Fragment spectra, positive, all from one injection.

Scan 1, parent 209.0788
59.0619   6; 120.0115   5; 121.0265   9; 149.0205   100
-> No confident match or formula. Elutes at 0.3 min.

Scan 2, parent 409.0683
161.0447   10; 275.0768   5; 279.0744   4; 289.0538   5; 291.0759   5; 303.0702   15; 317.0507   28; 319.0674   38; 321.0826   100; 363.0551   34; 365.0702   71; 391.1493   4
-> Candidate ion formulas, none certain: C17H17N2O8S+, score 0.09. Elutes at 0.4 min.

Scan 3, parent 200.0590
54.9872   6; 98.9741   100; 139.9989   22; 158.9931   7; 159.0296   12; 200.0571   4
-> Probably not a sample metabolite as such: calcium adduct ion, CaC7H14NO3+. Estimated probability 0.58. Elutes at 0.3 min.

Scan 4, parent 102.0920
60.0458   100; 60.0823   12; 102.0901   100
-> Tentative composition C5H12NO+. Elutes at 0.1 min.

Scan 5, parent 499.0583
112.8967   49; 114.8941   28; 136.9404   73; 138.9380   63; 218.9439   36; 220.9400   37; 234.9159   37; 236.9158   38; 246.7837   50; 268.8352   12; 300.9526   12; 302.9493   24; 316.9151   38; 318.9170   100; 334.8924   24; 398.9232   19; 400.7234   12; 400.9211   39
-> Likely inorganic or metal-containing ion. Estimated probability 0.80. Elutes at 0.4 min.

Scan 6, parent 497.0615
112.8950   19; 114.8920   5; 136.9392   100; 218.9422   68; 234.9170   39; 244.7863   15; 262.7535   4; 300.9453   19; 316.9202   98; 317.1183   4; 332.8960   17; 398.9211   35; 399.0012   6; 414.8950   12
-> Likely inorganic or metal-containing ion. Estimated probability 0.80. Elutes at 0.4 min.

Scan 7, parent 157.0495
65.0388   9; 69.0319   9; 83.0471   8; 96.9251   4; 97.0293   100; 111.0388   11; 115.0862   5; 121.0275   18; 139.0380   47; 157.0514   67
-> Neutral losses: H2O to 139.0380, 2 H2O to 121.0275, C2H4O2 to 97.0293. Candidate ion formulas, none certain: C7H9O4+, score 0.96. Top candidate: [M+H]+ of C7H8O4. Under C7H9O4+: main product ions: 139.0380 C7H7O3+, 121.0275 C7H5O2+, 97.0293 C5H5O2+, 65.0388 C5H5+. Elutes at 0.4 min.

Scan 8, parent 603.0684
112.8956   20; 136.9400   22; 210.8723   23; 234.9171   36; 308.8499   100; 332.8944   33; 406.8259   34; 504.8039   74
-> Likely inorganic or metal-containing ion. Estimated probability 0.80. Elutes at 0.4 min.

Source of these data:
Run type: pooled QC
Method: QTOF positive mode
Title: Metabolomics Workbench ST000722 - GNPS - Metabolomics of Diapause in Aedes albopictus
